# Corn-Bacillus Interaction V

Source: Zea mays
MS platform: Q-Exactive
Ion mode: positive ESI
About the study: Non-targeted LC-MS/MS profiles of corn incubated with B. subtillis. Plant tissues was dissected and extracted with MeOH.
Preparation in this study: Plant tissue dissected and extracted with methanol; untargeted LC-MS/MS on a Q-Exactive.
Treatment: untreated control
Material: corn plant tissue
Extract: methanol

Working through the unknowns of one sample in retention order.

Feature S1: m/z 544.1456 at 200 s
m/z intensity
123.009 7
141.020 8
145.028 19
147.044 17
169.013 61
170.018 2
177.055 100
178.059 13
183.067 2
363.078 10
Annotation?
Likely formula C26H22O12 ([M+NH4]+, ion C26H26NO12+). Estimated probability 0.73.
Fragment ions: m/z 145.028 C9H5O2+; m/z 147.044 C9H7O2+; m/z 169.013 C7H5O5+; m/z 177.055 C10H9O3+

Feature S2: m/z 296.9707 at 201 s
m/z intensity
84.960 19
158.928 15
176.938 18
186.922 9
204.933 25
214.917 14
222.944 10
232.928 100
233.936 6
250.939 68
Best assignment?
Likely inorganic or metal-containing ion. Estimated probability 0.80.

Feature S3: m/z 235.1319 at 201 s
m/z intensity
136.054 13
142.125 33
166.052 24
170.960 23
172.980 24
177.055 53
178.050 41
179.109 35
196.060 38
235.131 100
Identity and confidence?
Composition C14H19O3+; not identified further. This scan alone may not settle the call.

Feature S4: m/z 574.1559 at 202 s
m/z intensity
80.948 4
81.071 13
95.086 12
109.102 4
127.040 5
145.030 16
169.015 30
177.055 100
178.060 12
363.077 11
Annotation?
Best ion formula, uncertain: C27H28NO13+. Estimated probability 0.66.
Fragment ions: m/z 81.071 C6H9+; m/z 95.086 C7H11+; m/z 127.040 C6H7O3+; m/z 177.055 C10H9O3+

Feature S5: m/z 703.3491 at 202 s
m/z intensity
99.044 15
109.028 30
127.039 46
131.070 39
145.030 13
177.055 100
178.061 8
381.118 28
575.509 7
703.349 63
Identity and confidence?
Tentative formulas, best first: C40H46F3N4O4+ (94% of fragment height). If right, neutral C40H45F3N4O4, [M+H]+. If C40H46F3N4O4+: fragment formulas: 131.070 C6H11O3+, 127.039 C6H7O3+, 109.028 C6H5O2+, 99.044 C5H7O2+.

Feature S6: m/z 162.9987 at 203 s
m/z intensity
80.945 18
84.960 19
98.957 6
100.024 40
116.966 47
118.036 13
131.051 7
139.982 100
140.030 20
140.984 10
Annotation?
Likely inorganic or metal-containing ion. Estimated probability 0.80.

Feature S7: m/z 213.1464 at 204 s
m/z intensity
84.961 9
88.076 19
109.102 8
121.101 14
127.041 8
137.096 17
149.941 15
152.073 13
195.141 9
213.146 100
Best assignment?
Unknown.

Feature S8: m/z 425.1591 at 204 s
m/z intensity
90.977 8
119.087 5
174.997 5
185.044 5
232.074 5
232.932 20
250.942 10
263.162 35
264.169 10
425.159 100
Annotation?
Best ion formula, uncertain: C22H26NaO7+. Another ion of the same compound would help confirm this.

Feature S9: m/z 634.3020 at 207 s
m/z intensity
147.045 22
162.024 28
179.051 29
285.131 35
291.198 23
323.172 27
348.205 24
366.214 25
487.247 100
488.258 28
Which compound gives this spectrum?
Likely formula C28H47N3O11S ([M+H]+, ion C28H48N3O11S+). This scan alone may not settle the call. Estimated probability 0.71.
Fragment ions: m/z 162.024 C8H6N2S+•; m/z 179.051 C8H9N3S+•; m/z 348.205 C22H26N3O+; m/z 366.214 C16H32NO8+
Ranked candidates for C28H47N3O11S [M+H]+: CCCCCC(O)C=CC1C(SCC(NC(=O)CCC(N)C(=O)O)C(=O)NCC(=O)O)CC(O)C1CC(O)CCC(=O)O (in silico) (0.11); something else (0.89)

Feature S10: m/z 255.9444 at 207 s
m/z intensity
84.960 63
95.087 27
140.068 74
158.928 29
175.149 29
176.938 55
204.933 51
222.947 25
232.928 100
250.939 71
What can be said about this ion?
Likely inorganic or metal-containing ion. Estimated probability 0.80.

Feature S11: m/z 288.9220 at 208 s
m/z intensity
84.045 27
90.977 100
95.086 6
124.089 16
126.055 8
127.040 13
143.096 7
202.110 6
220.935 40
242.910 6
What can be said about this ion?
Likely inorganic or metal-containing ion. This scan alone may not settle the call. Estimated probability 0.78.

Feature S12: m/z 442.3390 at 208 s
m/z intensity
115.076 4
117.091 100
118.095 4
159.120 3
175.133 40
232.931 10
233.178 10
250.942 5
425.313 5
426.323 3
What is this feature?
[M+NH4]+ of C21H44O8, probably PPG (7), CC(O)COC(C)COC(C)COC(C)COC(C)COC(C)COC(C)CO. Likely class: Organooxygen compounds. Estimated probability 0.73.
Fragment ions: m/z 117.091 C6H13O2+; m/z 175.133 C9H19O3+; m/z 233.178 C15H23NO+•; m/z 425.313 C21H45O8+
Ranked candidates for C21H44O8 [M+NH4]+: PPG (7), CC(O)COC(C)COC(C)COC(C)COC(C)COC(C)COC(C)CO (0.73); CC(O)COCC(C)OCC(C)OCC(C)OCC(C)OCC(C)OCC(C)O (0.04); something else (0.23)

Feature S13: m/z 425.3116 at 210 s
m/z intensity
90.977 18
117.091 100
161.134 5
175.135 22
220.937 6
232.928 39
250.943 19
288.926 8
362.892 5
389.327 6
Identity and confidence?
Tentatively PPG (7), CC(O)COC(C)COC(C)COC(C)COC(C)COC(C)COC(C)CO (C21H44O8, [M+H]+). This scan alone may not settle the call. Estimated probability 0.64.
Fragment ions: m/z 117.091 C6H13O2+
Ranked candidates for C21H44O8 [M+H]+: PPG (7), CC(O)COC(C)COC(C)COC(C)COC(C)COC(C)COC(C)CO (0.64); CC(O)COCC(C)OCC(C)OCC(C)OCC(C)OCC(C)OCC(C)O (0.07); OCCCOCCCOCCCOCCCOCCCOCCCOCCCO (0.06); something else (0.23)

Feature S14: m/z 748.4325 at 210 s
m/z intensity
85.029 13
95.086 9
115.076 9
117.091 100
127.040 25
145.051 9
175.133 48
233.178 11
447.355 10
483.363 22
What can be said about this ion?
Fragments with one fitting formula: 115.076 C6H11O2+, 95.086 C7H11+, 85.029 C4H5O2+.

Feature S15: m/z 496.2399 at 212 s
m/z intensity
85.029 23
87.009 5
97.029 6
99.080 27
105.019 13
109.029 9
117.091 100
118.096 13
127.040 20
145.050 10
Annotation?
Likely formula C21H34O12 ([M+NH4]+, ion C21H38NO12+). Estimated probability 0.86.
Fragment ions: m/z 85.029 C4H5O2+; m/z 87.009 C3H3O3+; m/z 97.029 C5H5O2+; m/z 99.080 C6H11O+; m/z 105.019 C3H5O4+; m/z 109.029 C6H5O2+; m/z 117.091 C6H13O2+; m/z 145.050 C6H9O4+

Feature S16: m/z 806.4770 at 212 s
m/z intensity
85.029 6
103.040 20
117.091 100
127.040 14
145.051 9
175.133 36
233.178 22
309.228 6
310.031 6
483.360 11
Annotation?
Fragments with one fitting formula: 127.040 C6H7O3+, 103.040 C4H7O3+, 85.029 C4H5O2+.

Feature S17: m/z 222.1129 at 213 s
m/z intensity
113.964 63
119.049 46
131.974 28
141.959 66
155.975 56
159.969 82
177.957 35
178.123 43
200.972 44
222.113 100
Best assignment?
Best ion formula, uncertain: C12H16NO3+. This scan alone may not settle the call. Much of the strong signal is not assigned to this ion.

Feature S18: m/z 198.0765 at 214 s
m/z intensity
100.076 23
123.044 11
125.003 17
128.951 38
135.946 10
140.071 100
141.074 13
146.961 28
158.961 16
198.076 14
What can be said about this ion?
Best ion formula, uncertain: C9H12NO4+. The call may need more than this one scan. Estimated probability 0.76.
Fragment ions: m/z 100.076 C5H10NO+; m/z 123.044 C7H7O2+; m/z 140.071 C7H10NO2+; m/z 198.076 C9H12NO4+ (precursor)
Ranked candidates for C9H11NO4 [M+H]+: 2-hydroxy-N-(2-hydroxy-4-methoxyphenyl)acetamide, COc1ccc(NC(=O)CO)c(O)c1 (0.12); something else (0.88)

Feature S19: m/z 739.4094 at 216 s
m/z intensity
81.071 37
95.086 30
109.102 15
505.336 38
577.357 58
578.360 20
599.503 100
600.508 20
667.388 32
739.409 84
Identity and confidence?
Mass differences fit C6H10O5 to 577.357. Fragments with one fitting formula: 95.086 C7H11+, 81.071 C6H9+.

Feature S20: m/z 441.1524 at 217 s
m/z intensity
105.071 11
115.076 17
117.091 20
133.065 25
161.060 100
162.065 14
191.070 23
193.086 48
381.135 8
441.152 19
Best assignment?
Best ion formula, uncertain: C19H30KO9+. Another ion of the same compound would help confirm this. Estimated probability 0.64.
Fragment ions: m/z 115.076 C6H11O2+; m/z 117.091 C6H13O2+; m/z 133.065 C9H9O+; m/z 161.060 C10H9O2+; m/z 191.070 C11H11O3+; m/z 193.086 C11H13O3+; m/z 441.152 C19H30KO9+ (precursor)

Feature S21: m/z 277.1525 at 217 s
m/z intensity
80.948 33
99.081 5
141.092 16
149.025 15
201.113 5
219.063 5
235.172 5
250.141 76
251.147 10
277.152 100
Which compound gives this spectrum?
Mass differences fit HCN to 250.141. Fragments with one fitting formula: 99.081 C6H11O+.

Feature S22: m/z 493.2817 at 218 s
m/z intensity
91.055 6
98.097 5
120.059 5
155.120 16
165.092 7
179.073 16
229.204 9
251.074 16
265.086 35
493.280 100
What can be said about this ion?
[M+H]+ of C28H36N4O4; a weak lead is O=C1C2c3cc(ccc3OC2c2ccc(O)cc2)C2CC(O)=NCCCN1CCCCNCCCN2 or something close to it. Likely class: 2-arylbenzofuran flavonoids. Estimated probability 0.51.
Fragment ions: m/z 91.055 C7H7+; m/z 98.097 C6H12N+; m/z 179.073 C13H9N+•; m/z 265.086 C17H13O3+; m/z 493.280 C28H37N4O4+ (precursor)
Ranked candidates for C28H36N4O4 [M+H]+: O=C1C2c3cc(ccc3OC2c2ccc(O)cc2)C2CC(O)=NCCCN1CCCCNCCCN2 (0.37); O=C1CC2NCCCCNCCCN(CCCN1)C(=O)C1c3cc2ccc3OC1c1ccc(O)cc1 (0.08); O=C1CC2NCCCNCCCCN(CCCN1)C(=O)C=Cc1ccc(O)c(c1)Oc1ccc2cc1 (0.08); O=C1CC2NCCCNCCCCN(CCCN1)C(=O)C1c3c(cccc32)OC1c1ccc(O)cc1 (0.06); something else (0.41)

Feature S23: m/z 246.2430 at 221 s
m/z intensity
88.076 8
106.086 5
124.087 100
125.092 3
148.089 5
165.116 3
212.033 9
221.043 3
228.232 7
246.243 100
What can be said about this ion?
Composition C14H32NO2+; not identified further.

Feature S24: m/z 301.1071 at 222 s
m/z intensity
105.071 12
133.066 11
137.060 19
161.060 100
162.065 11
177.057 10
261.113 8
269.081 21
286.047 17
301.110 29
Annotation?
Likely formula C17H16O5 ([M+H]+, ion C17H17O5+). Estimated probability 0.75.
Fragment ions: m/z 137.060 C8H9O2+; m/z 161.060 C10H9O2+; m/z 269.081 C16H13O4+; m/z 301.110 C17H17O5+ (precursor)

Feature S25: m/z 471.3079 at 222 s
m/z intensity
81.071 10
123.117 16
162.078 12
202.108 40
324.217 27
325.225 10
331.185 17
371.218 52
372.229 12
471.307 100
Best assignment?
Best ion formula, uncertain: C24H43N2O7+. Estimated probability 0.78.
Fragment ions: m/z 81.071 C6H9+; m/z 123.117 C9H15+; m/z 162.078 C9H10N2O+•; m/z 202.108 C9H16NO4+; m/z 324.217 C18H30NO4+; m/z 325.225 C18H31NO4+•; m/z 331.185 C15H27N2O6+; m/z 371.218 C18H31N2O6+; m/z 372.229 C23H32O4+•; m/z 471.307 C24H43N2O7+ (precursor)

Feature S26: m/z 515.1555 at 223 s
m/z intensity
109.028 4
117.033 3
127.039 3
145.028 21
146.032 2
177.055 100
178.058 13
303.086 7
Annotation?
Likely formula C26H26O11 ([M+H]+, ion C26H27O11+). Likely class: Cinnamic acids and derivatives. Estimated probability 0.71.
Fragment ions: m/z 109.028 C6H5O2+; m/z 145.028 C9H5O2+; m/z 177.055 C10H9O3+; m/z 303.086 C16H15O6+
Ranked candidates for C26H28O12 [M+H-H2O]+: COc1cc(C=CC(=O)OC2C(O)C(O)C(O)C(OC(=O)C=Cc3ccc(O)c(OC)c3)C2O)ccc1O (0.09); COc1cc(C=CC(=O)OC2C(O)C(O)C(OC(=O)C=Cc3ccc(O)c(OC)c3)C(O)C2O)ccc1O (0.06); something else (0.85)

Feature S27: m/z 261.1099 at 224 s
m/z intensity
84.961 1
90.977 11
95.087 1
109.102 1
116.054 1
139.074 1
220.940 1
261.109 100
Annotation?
Composition C13H18NaO4+; not identified further. Another ion of the same compound would help confirm this.

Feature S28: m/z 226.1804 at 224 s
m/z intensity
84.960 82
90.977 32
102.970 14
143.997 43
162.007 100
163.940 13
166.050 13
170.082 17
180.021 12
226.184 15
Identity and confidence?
Best ion formula, uncertain: C13H24NO2+. This scan alone may not settle the call. Much of the strong signal is not assigned to this ion.

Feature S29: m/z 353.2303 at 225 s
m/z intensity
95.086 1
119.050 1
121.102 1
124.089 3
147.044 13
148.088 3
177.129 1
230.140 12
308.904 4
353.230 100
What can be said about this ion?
Best ion formula, uncertain: C20H33O5+. This scan alone may not settle the call. Estimated probability 0.71.
Fragment ions: m/z 95.086 C7H11+; m/z 119.050 C8H7O+; m/z 121.102 C9H13+; m/z 147.044 C9H7O2+; m/z 148.088 C10H12O+•; m/z 353.230 C20H33O5+ (precursor)

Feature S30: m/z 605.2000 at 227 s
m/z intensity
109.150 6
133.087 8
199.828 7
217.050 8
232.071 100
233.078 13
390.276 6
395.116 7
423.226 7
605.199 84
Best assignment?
Likely formula C31H34O11 ([M+Na]+, ion C31H34NaO11+). Estimated probability 0.73.
Fragment ions: m/z 133.087 C6H13O3+; m/z 217.050 C12H9O4+; m/z 232.071 C11H13NaO4+•; m/z 233.078 C11H14NaO4+; m/z 605.199 C31H34NaO11+ (precursor)

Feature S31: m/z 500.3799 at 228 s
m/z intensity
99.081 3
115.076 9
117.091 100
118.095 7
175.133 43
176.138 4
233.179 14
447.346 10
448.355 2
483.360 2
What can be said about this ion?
[M+NH4]+ of C24H50O9, probably PPG (8), CC(O)COC(C)COC(C)COC(C)COC(C)COC(C)COC(C)COC(C)CO. Likely class: Organooxygen compounds. Estimated probability 0.76.
Fragment ions: m/z 115.076 C6H11O2+; m/z 117.091 C6H13O2+; m/z 175.133 C9H19O3+; m/z 233.179 C15H23NO+•
Ranked candidates for C24H50O9 [M+NH4]+: PPG (8), CC(O)COC(C)COC(C)COC(C)COC(C)COC(C)COC(C)COC(C)CO (0.76); OCCCOCCCOCCCOCCCOCCCOCCCOCCCOCCCO (0.05); CC(O)COC(C)COC(C)COC(C)COCC(C)OCC(C)OCC(C)OCC(C)O (0.04); something else (0.15)

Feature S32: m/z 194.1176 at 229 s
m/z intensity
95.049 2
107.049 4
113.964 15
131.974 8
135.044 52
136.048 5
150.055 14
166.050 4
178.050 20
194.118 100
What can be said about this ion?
Likely formula C11H15NO2 ([M+H]+, ion C11H16NO2+). Estimated probability 0.74.
Fragment ions: m/z 107.049 C7H7O+; m/z 135.044 C8H7O2+; m/z 150.055 C8H8NO2+; m/z 194.118 C11H16NO2+ (precursor)

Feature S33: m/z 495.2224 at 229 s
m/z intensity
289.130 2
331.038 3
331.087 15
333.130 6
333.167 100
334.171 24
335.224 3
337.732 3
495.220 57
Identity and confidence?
Likely formula C23H36O10 ([M+Na]+, ion C23H36NaO10+). Estimated probability 0.88.
Fragment ions: m/z 333.130 C16H22NaO6+; m/z 333.167 C17H26NaO5+; m/z 495.220 C23H36NaO10+ (precursor)

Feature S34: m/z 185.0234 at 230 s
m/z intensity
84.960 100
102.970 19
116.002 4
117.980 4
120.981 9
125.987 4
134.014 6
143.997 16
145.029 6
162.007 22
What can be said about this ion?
Reads as calcium adduct ion (CaC5H9N2O3+). Estimated probability 0.93.
